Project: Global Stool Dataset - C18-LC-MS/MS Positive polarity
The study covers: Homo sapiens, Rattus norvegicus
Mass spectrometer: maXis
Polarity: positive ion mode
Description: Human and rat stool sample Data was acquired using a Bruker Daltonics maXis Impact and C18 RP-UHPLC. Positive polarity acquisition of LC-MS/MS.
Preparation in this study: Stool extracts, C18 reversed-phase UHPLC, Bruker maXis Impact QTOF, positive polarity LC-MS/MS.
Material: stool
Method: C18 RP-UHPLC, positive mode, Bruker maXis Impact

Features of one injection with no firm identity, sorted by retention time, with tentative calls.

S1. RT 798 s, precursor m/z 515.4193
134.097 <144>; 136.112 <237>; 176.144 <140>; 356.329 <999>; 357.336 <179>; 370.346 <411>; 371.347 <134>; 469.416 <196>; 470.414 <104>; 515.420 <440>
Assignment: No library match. Ranked ion formulas (unconfirmed): C32H55N2O3+ (score 0.60, explains 69%). Top candidate: [M+H]+ of C32H54N2O3. Under C32H55N2O3+: fragment formulas: 469.416 C31H53N2O+, 370.346 C26H44N+, 356.329 C25H42N+, 176.144 C12H18N+, 136.112 C9H14N+, 134.097 C9H12N+. Losses from the precursor: CH2O2 to 469.416.

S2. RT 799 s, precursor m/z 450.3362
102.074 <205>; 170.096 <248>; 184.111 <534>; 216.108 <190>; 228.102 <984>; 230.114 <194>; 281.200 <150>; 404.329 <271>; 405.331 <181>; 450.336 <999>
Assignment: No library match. No formula scored well. Losses from the precursor: CH2O2 to 404.329.

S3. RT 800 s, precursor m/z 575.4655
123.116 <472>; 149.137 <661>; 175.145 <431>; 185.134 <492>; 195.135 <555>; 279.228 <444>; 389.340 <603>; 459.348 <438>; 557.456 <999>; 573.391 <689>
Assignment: Ion formula probably C36H63O5+.

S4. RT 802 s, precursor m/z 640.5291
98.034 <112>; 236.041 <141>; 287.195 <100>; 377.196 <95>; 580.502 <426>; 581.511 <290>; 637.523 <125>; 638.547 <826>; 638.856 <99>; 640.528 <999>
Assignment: Reads as inorganic or metal-containing ion. This scan alone may not settle the call. Confidence 0.76.

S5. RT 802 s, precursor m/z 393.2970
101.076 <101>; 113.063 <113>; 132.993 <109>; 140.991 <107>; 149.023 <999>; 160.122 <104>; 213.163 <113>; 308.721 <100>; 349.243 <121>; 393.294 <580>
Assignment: Ion formula probably C22H42NaO4+. This scan alone may not settle the call.

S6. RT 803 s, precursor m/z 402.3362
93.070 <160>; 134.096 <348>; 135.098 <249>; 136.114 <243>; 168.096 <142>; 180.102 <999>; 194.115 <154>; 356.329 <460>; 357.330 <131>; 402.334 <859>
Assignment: Ion formula probably C26H44NO2+. Confidence 0.78.
Peaks: 402.334: precursor | 356.329: C25H42N+ loss of CH2O2 | 134.096: C9H12N+ | 93.070: C7H9+

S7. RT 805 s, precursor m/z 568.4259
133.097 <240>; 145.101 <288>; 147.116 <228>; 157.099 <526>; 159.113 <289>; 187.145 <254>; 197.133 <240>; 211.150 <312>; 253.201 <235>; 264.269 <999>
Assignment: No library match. No formula scored well. By mass alone: 147.116 C11H15+, 145.101 C11H13+.

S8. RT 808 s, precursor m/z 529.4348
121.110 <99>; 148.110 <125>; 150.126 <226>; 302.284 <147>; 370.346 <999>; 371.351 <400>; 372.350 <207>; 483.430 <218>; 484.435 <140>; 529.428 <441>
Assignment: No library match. Ranked ion formulas (unconfirmed): C28H57N4O5+ (score 0.09, explains 68%). Losses from the precursor: CH2O2 to 483.430.

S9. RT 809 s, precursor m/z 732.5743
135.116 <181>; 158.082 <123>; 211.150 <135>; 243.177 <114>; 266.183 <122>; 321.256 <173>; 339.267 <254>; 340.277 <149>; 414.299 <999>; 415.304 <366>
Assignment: Ion C44H78NO7+, likely [M+H]+ of C44H77NO7; structure open. This scan alone may not settle the call. Confidence 0.79.
Ranked candidates for C44H77NO7 [M+H]+: 12% CCCCCCC(O)CCCCCCCCCCC(=O)OC1CCC2(C)C(CCC3C2CC(O)C2(C)C(C(C)CCC(=O)NCC(=O)O)CCC32)C1 (in silico) | 88% other
Peaks: 414.299: C26H40NO3+ | 339.267: C24H35O+ | 321.256: C24H33+ | 158.082: C7H12NO3+ | 135.116: C10H15+

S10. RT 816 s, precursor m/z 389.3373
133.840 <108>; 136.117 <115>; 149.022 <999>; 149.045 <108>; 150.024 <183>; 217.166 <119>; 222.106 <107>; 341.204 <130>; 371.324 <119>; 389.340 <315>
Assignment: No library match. No formula scored well. Losses from the precursor: H2O to 371.324.

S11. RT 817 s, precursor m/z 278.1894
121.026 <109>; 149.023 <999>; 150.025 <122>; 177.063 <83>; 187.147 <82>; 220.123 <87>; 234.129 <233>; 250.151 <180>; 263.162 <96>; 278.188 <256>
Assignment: Ion formula probably C20H24N+. This scan alone may not settle the call. Some main peaks are unassigned, so the spectrum may be mixed.

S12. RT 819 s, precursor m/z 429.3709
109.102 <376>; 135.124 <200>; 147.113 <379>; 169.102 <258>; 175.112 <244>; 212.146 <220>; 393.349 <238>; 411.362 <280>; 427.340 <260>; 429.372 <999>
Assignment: Ion formula probably C29H49O2+. Some main peaks are unassigned, so the spectrum may be mixed.

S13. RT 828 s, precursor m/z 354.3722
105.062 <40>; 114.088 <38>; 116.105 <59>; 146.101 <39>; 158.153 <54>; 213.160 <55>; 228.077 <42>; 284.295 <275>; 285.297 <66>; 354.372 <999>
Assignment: Ion C23H48NO+, likely [M+H]+ of C23H47NO; structure open.

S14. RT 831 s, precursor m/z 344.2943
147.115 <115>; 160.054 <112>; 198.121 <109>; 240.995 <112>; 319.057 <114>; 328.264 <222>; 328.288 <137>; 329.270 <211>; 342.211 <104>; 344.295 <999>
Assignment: Ion formula probably C23H38NO+. This scan alone may not settle the call.

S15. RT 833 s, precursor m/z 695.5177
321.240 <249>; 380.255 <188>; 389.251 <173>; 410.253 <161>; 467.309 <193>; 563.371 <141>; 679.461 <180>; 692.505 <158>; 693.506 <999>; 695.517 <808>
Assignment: Ion formula probably C42H72NaO6+. This ion alone may not settle the call.

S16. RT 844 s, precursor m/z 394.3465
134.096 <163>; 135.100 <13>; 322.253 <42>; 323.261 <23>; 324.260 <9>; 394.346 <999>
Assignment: [M+H]+ of C28H43N, probably DODPA, CC(C)(C)CC(C)(C)c1ccc(Nc2ccc(C(C)(C)CC(C)(C)C)cc2)cc1. Likely class: Benzene and substituted derivatives. Confidence 0.71.
Ranked candidates for C28H43N [M+H]+: 71% DODPA, CC(C)(C)CC(C)(C)c1ccc(Nc2ccc(C(C)(C)CC(C)(C)C)cc2)cc1 | 12% CCCCCC(C)(C)c1ccc(Nc2ccc(C(C)(C)CCCCC)cc2)cc1 | 4% CCC(C)(C)C(C)(C)c1ccc(Nc2ccc(C(C)(C)C(C)(C)CC)cc2)cc1 | 13% other
Peaks: 394.346: precursor | 322.253: C23H32N+ (piece *C(C)(C)c1ccc(Nc2ccc(C(C)(C)CC(C)(C)C)cc2)cc1) | 134.096: C9H12N+

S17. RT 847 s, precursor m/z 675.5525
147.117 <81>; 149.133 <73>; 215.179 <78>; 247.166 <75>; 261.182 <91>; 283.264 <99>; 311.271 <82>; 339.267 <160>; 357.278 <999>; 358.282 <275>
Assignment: Ion C42H75O6+, likely [M+H]+ of C42H74O6; structure open. Likely class: Steroids and steroid derivatives. Confidence 0.88.
Ranked candidates for C42H74O6 [M+H]+: 8% CCCCCCC(O)CCCCCCCCCCC(=O)OC1CCC2(C)C(CCC3C2CC(O)C2(C)C(C(C)CCC(=O)O)CCC32)C1 (in silico) | 6% CCCCCCC(O)CCCCCCCCCCC(=O)OC1CCC2(C)C(C1)CC(O)C1C2CCC2(C)C(C(C)CCC(=O)O)CCC12 (in silico) | 86% other
Peaks: 357.278: C24H37O2+ | 339.267: C24H35O+ | 311.271: C23H35+ | 283.264: C18H35O2+ | 261.182: C17H25O2+ | 247.166: C16H23O2+ | 215.179: C16H23+ | 149.133: C11H17+ | 147.117: C11H15+

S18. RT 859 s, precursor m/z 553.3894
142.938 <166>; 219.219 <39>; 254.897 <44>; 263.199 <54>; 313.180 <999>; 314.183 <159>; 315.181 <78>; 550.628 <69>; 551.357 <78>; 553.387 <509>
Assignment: Tentatively vitamin e succinate, Cc1c(C)c2c(c(C)c1OC(=O)CCC(=O)O)CCC(C)(CCCC(C)CCCC(C)CCCC(C)C)O2 or a related isomer (C33H54O5, [M+Na]+). This scan alone may not settle the call. Confidence 0.53.
Ranked candidates for C33H54O5 [M+Na]+: 53% vitamin e succinate, Cc1c(C)c2c(c(C)c1OC(=O)CCC(=O)O)CCC(C)(CCCC(C)CCCC(C)CCCC(C)C)O2 | 47% other
Peaks: 553.387: precursor | 313.180: C20H25O3+

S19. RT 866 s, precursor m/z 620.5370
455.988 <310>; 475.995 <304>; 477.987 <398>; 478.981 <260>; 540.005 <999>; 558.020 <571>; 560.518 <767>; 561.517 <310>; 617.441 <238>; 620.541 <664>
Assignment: Reads as inorganic or metal-containing ion. This scan alone may not settle the call. Confidence 0.78.

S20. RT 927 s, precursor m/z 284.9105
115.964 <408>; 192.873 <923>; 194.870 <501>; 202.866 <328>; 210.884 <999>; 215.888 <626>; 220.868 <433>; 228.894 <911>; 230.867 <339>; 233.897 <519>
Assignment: Reads as inorganic or metal-containing ion. This scan alone may not settle the call. Confidence 0.77.

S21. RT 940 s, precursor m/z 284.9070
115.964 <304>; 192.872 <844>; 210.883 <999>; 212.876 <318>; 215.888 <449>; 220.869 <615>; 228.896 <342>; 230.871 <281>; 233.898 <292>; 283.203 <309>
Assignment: Reads as inorganic or metal-containing ion. Confidence 0.80.

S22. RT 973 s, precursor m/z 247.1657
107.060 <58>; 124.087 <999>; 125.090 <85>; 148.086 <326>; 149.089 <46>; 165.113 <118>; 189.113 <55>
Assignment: Ion formula probably C12H19N6+. Confidence 0.74.
Peaks: 189.113: C10H13N4+ loss of C2H6N2 | 165.113: C8H13N4+ loss of C4H6N2 | 148.086: C8H10N3+ loss of C4H9N3 | 124.087: C6H10N3+ | 107.060: C6H7N2+

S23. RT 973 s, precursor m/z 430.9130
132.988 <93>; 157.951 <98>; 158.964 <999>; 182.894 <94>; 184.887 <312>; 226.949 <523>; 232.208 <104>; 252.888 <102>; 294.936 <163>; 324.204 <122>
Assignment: Reads as inorganic or metal-containing ion. This scan alone may not settle the call. Confidence 0.76.

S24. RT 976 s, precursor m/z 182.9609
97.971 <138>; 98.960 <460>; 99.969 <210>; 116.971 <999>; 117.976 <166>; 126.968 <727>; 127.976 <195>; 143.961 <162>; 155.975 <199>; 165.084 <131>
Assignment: Reads as inorganic or metal-containing ion. Confidence 0.80.

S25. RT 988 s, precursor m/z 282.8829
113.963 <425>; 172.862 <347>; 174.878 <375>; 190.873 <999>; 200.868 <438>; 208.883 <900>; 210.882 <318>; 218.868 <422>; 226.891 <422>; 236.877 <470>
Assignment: Reads as inorganic or metal-containing ion. Confidence 0.80.

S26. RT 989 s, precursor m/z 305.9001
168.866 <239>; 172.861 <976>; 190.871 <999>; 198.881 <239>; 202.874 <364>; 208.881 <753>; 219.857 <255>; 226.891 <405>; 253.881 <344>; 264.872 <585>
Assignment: Ion formula probably C4H7Cl2KNO6S+. This ion alone may not settle the call. Some main peaks are unassigned, so the spectrum may be mixed.

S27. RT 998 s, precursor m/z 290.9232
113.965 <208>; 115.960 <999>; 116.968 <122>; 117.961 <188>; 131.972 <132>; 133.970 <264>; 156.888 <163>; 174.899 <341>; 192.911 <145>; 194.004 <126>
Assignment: Reads as inorganic or metal-containing ion. This scan alone may not settle the call. Confidence 0.78.

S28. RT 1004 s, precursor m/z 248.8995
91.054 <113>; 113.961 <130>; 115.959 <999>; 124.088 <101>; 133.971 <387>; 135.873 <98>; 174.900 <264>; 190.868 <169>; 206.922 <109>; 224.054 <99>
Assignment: Reads as inorganic or metal-containing ion. This scan alone may not settle the call. Confidence 0.78.

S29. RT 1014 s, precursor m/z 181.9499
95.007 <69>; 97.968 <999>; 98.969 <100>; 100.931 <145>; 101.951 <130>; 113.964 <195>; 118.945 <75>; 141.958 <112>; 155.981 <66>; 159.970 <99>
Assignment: Reads as inorganic or metal-containing ion. Confidence 0.80.
